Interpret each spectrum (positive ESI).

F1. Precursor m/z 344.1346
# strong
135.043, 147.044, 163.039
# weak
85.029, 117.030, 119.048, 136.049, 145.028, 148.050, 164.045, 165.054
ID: Likely formula C15H18O8 ([M+NH4]+, ion C15H22NO8+). Elutes at 1.8 min.
Assigned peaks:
  m/z 85.029 C4H5O2+
  m/z 119.048 C8H7O+
  m/z 135.043 C8H7O2+
  m/z 145.028 C9H5O2+
  m/z 147.044 C9H7O2+
  m/z 163.039 C9H7O3+
  m/z 165.054 C9H9O3+

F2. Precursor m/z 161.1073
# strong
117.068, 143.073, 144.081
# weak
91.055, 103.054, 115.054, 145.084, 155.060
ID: Likely Tryptamine, NCCc1c[nH]c2ccccc12 (C10H12N2, [M+H]+). Elutes at 1.1 min.
Chance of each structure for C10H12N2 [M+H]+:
  Tryptamine, NCCc1c[nH]c2ccccc12: 0.83
  other: 0.17
Assigned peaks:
  m/z 91.055 C7H7+ (loss of C3H6N2)
  m/z 103.054 C8H7+ (loss of C2H6N2)
  m/z 115.054 C9H7+ (loss of CH6N2)
  m/z 143.073 C10H9N+•
  m/z 144.081 C10H10N+ (loss of NH3)

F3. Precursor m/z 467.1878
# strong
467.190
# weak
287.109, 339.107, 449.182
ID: Tentative composition C21H32NaO10+. A better scan would help confirm this. Elutes at 1.7 min.
Assigned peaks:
  m/z 287.109 C11H20NaO7+
  m/z 339.107 C16H19O8+
  m/z 467.190 C21H32NaO10+ (precursor)

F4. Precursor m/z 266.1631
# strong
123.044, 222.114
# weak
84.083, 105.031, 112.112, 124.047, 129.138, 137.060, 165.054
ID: Fragments with one fitting formula: 112.112 C7H14N+. Elutes at 1.6 min.

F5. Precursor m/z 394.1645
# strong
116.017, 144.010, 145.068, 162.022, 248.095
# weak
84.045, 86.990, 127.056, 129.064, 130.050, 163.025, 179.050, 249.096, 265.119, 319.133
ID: Tentatively CCCC(O)CSCC(NC(=O)CCC(N)C(=O)O)C(=O)NCC(=O)O or a related isomer (C15H27N3O7S, [M+H]+). Elutes at 0.9 min.
Chance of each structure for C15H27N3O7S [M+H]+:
  NC(CCC(=O)NC(CSCCCCCO)C(=O)NCC(=O)O)C(=O)O: 0.09
  CC(C)(CCO)SCC(NC(=O)CCC(N)C(=O)O)C(=O)NCC(=O)O: 0.09
  CCCC(O)CSCC(NC(=O)CCC(N)C(=O)O)C(=O)NCC(=O)O: 0.05
  other: 0.77
Assigned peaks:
  m/z 86.990 C3H3OS+
  m/z 116.017 C4H6NOS+
  m/z 130.050 C5H8NO3+
  m/z 144.010 C5H6NO2S+
  m/z 145.068 C7H13OS+
  m/z 162.022 C5H8NO3S+
  m/z 248.095 C10H18NO4S+
  m/z 319.133 C13H23N2O5S+ (loss of C2H5NO2)

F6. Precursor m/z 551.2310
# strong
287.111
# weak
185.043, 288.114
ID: Tentative composition C22H40NaO14+. Elutes at 1.7 min.
Assigned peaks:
  m/z 185.043 C6H10NaO5+

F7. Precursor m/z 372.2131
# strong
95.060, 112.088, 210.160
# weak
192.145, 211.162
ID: Likely formula C17H29N3O6 ([M+H]+, ion C17H30N3O6+). Elutes at 1.6 min.
Chance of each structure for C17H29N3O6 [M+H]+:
  CCCCCC(=O)NCCc1cncn1C1OC(CO)C(O)C(O)C1O (in silico): 0.13
  other: 0.87
Assigned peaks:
  m/z 95.060 C5H7N2+
  m/z 210.160 C11H20N3O+

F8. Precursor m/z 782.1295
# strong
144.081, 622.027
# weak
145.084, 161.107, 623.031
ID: Fragments with one fitting formula: 161.107 C10H13N2+, 144.081 C10H10N+. Elutes at 1.2 min.

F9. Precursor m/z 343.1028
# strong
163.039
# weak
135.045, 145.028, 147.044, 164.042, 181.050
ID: Tentatively Caffeic acid hexoside, O=C(C=Cc1ccc(O)c(O)c1)OC1OC(CO)C(O)C(O)C1O or a related isomer (C15H18O9, [M+H]+). Elutes at 1.1 min.
Chance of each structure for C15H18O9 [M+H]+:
  Caffeic acid hexoside, O=C(C=Cc1ccc(O)c(O)c1)OC1OC(CO)C(O)C(O)C1O: 0.60
  Caffeic acid 3-glucoside, O=C(O)C=Cc1ccc(O)c(OC2OC(CO)C(O)C(O)C2O)c1: 0.04
  other: 0.36
Assigned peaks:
  m/z 145.028 C9H5O2+
  m/z 147.044 C9H7O2+
  m/z 163.039 C9H7O3+
  m/z 181.050 C9H9O4+

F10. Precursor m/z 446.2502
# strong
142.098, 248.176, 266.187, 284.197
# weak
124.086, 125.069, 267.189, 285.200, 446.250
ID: Likely formula C20H35N3O8 ([M+H]+, ion C20H36N3O8+). Elutes at 0.8 min.
Assigned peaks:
  m/z 124.086 C6H10N3+
  m/z 142.098 C6H12N3O+
  m/z 248.176 C14H22N3O+
  m/z 284.197 C14H26N3O3+
  m/z 446.250 C20H36N3O8+ (precursor)

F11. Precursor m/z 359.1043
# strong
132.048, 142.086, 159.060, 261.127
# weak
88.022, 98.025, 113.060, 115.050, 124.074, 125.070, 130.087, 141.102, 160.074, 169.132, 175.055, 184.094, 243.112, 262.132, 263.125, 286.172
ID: Likely Phosphopantetheine, CC(C)(COP(=O)(O)O)C(O)C(=O)NCCC(=O)NCCS (C11H23N2O7PS, [M+H]+). Likely class: Organic phosphoric acids and derivatives. Elutes at 0.5 min.
Chance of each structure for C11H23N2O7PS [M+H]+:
  Phosphopantetheine, CC(C)(COP(=O)(O)O)C(O)C(=O)NCCC(=O)NCCS: 0.80
  other: 0.20
Assigned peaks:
  m/z 88.022 C3H6NS+
  m/z 113.060 C6H9O2+
  m/z 115.050 C4H7N2O2+
  m/z 130.087 C6H12NO2+
  m/z 132.048 C5H10NOS+ from *CCC(=O)NCCS
  m/z 141.102 C7H13N2O+
  m/z 142.086 C7H12NO2+
  m/z 261.127 C11H21N2O3S+ from *CC(C)(C)C(O)C(=O)NCCC(=O)NCCS

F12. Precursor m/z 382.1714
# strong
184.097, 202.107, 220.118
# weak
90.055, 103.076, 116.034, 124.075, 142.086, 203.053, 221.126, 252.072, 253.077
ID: Tentatively CC(C)(COC1OC(CO)C(O)C(O)C1O)C(O)C(=O)NCCC(=O)O or a related isomer (C15H27NO10, [M+H]+). Elutes at 0.6 min.
Chance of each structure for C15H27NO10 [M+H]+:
  CC(C)(COC1OC(CO)C(O)C(O)C1O)C(O)C(=O)NCCC(=O)O: 0.24
  other: 0.76
Assigned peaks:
  m/z 90.055 C3H8NO2+
  m/z 103.076 C5H11O2+
  m/z 116.034 C4H6NO3+
  m/z 124.075 C7H10NO+
  m/z 142.086 C7H12NO2+
  m/z 184.097 C9H14NO3+
  m/z 202.107 C9H16NO4+
  m/z 220.118 C9H18NO5+
  m/z 252.072 C8H14NO8+

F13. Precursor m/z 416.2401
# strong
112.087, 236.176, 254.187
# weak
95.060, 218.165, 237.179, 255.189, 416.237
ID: Likely formula C19H33N3O7 ([M+H]+, ion C19H34N3O7+). Elutes at 1.0 min.
Assigned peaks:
  m/z 95.060 C5H7N2+
  m/z 112.087 C5H10N3+
  m/z 218.165 C13H20N3+
  m/z 236.176 C13H22N3O+
  m/z 254.187 C13H24N3O2+
  m/z 416.237 C19H34N3O7+ (precursor)

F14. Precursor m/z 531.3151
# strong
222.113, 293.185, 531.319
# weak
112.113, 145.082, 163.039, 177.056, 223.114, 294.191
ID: Likely Kukoamine A, O=C(CCc1ccc(O)c(O)c1)NCCCNCCCCNCCCNC(=O)CCc1ccc(O)c(O)c1 (C28H42N4O6, [M+H]+). Elutes at 1.6 min.
Chance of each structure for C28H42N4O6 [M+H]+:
  Kukoamine A, O=C(CCc1ccc(O)c(O)c1)NCCCNCCCCNCCCNC(=O)CCc1ccc(O)c(O)c1: 0.82
  Kukoamine B, NCCCN(CCCCNCCCNC(=O)CCc1ccc(O)c(O)c1)C(=O)CCc1ccc(O)c(O)c1: 0.14
  other: 0.04
Assigned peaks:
  m/z 112.113 C7H14N+
  m/z 163.039 C9H7O3+
  m/z 222.113 C12H16NO3+ from *CCCNC(=O)CCc1ccc(O)c(O)c1
  m/z 293.185 C16H25N2O3+ from *CCCCNCCCNC(=O)CCc1ccc(O)c(O)c1
  m/z 294.191 C13H28NO6+
  m/z 531.319 C28H43N4O6+ (precursor)

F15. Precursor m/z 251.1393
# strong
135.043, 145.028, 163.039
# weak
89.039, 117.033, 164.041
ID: Likely Caffeoyl putrescin, NCCCCNC(=O)C=Cc1ccc(O)c(O)c1 (C13H18N2O3, [M+H]+). Elutes at 0.7 min.
Chance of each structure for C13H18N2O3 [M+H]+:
  Caffeoyl putrescin, NCCCCNC(=O)C=Cc1ccc(O)c(O)c1: 0.88
  other: 0.12
Assigned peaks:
  m/z 89.039 C7H5+
  m/z 117.033 C8H5O+
  m/z 135.043 C8H7O2+ from *C=Cc1ccc(O)c(O)c1
  m/z 163.039 C9H7O3+ caffeoyl acylium

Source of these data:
Source given for the study: food metagenome
MS platform: maXis
Extract: ethanol
Method: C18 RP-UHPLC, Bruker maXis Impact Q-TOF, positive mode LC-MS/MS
Material: food and beverage
Title: Global Foodomics dataset 3500
Repository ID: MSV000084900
